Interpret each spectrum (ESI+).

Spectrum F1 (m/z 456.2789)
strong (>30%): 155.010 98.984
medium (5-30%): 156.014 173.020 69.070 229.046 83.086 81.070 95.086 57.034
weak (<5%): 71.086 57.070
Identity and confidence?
Low-mass fragments fit 95.086 C7H11+, 83.086 C6H11+, 81.070 C6H9+, 69.070 C5H9+, 57.034 C3H5O+. RT 6.3 min.

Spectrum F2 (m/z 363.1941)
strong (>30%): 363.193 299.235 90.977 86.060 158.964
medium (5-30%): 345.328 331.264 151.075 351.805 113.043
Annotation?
Low-mass fragments fit 151.075 C9H11O2+, 86.060 C4H8NO+. RT 7.1 min.

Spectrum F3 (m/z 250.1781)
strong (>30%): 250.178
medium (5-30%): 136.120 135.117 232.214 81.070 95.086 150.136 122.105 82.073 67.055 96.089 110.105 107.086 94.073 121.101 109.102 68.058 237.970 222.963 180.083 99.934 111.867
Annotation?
Low-mass fragments fit 109.102 C8H13+, 95.086 C7H11+, 81.070 C6H9+, 67.055 C5H7+. RT 8.4 min.

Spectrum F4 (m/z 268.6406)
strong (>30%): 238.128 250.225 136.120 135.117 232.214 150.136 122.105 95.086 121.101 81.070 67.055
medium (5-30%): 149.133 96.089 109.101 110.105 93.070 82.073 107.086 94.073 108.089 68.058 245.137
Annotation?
Low-mass fragments fit 67.055 C5H7+. RT 8.3 min.

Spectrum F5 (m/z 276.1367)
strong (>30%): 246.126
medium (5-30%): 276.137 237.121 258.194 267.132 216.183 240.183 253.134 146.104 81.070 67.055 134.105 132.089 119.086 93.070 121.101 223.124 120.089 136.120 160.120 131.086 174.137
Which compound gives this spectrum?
Neutral losses: CH2O to 246.126. Low-mass fragments fit 131.086 C10H11+, 119.086 C9H11+, 93.070 C7H9+, 81.070 C6H9+, 67.055 C5H7+. RT 6.6 min.

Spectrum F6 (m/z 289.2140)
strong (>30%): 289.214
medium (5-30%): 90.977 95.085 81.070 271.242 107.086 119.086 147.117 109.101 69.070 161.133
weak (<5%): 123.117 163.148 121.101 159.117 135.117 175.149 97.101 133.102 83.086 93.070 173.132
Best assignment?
Low-mass fragments fit 163.148 C12H19+, 135.117 C10H15+, 123.117 C9H15+, 109.101 C8H13+, 107.086 C8H11+, 95.085 C7H11+, 81.070 C6H9+, 69.070 C5H9+. RT 6.4 min.

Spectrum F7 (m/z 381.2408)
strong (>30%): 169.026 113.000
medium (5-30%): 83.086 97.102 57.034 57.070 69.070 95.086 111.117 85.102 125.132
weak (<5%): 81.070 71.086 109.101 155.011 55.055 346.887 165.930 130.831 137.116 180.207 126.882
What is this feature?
Ion formula probably C23H34NaO3+. Another ion of the same compound would help confirm this. RT 6.4 min.

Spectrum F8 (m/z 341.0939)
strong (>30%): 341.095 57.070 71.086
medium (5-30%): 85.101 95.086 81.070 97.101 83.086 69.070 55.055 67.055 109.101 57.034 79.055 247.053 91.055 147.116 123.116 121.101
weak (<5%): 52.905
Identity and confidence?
Formula candidates: C19H18O4P+ (score 0.84, explains 92%). If right, neutral C19H17O4P, [M+H]+. If C19H18O4P+: main product ions: 71.086 C5H11+, 57.070 C4H9+. RT 6.6 min.

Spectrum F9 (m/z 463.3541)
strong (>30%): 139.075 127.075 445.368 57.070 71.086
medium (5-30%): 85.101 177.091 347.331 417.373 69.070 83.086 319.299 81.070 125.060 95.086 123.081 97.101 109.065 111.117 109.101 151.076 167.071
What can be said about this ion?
Low-mass fragments fit 127.075 C7H11O2+, 125.060 C7H9O2+, 85.101 C6H13+, 83.086 C6H11+, 81.070 C6H9+, 71.086 C5H11+, 69.070 C5H9+, 57.070 C4H9+. RT 9.2 min.

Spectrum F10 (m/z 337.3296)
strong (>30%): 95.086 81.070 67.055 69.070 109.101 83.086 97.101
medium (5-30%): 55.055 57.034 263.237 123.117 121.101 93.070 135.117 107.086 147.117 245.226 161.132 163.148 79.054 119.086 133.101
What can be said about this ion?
Ion formula probably C22H42NO+. The selected precursor is its M+1 isotope peak. RT 7.4 min.

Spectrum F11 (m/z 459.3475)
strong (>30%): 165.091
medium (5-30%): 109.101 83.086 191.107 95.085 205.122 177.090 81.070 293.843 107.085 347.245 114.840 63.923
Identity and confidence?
C29H47O4+; most likely C29H46O4 as [M+H]+. No structure assigned. RT 7.9 min.

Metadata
Source given for the study: environmental samples
Acquired on: Q Exactive
Sample: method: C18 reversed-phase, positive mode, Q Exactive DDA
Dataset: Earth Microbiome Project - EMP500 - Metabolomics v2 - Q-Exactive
